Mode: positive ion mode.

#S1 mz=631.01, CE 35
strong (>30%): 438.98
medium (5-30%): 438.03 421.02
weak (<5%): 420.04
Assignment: Reads as inorganic or metal-containing ion. This scan alone may not settle the call. Retention 630 s.

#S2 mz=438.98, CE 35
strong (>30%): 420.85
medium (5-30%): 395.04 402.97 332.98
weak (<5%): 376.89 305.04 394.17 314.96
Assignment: Reads as inorganic or metal-containing ion. This scan alone may not settle the call. Retention 632 s.

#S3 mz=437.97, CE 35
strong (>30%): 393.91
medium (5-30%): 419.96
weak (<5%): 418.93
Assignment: Reads as inorganic or metal-containing ion. Retention 632 s.

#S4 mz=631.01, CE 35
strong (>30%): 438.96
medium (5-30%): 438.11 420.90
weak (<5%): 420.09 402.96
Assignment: Reads as inorganic or metal-containing ion. Retention 632 s.

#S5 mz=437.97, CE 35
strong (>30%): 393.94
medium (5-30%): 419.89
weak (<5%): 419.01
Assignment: Reads as inorganic or metal-containing ion. Retention 633 s.

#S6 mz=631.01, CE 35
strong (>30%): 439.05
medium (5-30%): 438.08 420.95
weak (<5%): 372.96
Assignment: Reads as inorganic or metal-containing ion. This scan alone may not settle the call. Retention 634 s.

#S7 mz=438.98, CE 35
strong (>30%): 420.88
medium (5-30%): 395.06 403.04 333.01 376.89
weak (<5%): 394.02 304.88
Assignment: Reads as inorganic or metal-containing ion. This scan alone may not settle the call. Retention 635 s.

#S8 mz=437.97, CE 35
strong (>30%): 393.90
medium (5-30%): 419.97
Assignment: Reads as inorganic or metal-containing ion. This scan alone may not settle the call. Retention 635 s.

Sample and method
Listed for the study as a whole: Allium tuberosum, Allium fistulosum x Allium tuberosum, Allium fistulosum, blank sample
Mass spectrometer: LTQ-FT (Thermo Fisher Scientific)
Sample: organism: Allium fistulosum x Allium tuberosum; tissue: leaf; cultivar: Nakamidori
Title: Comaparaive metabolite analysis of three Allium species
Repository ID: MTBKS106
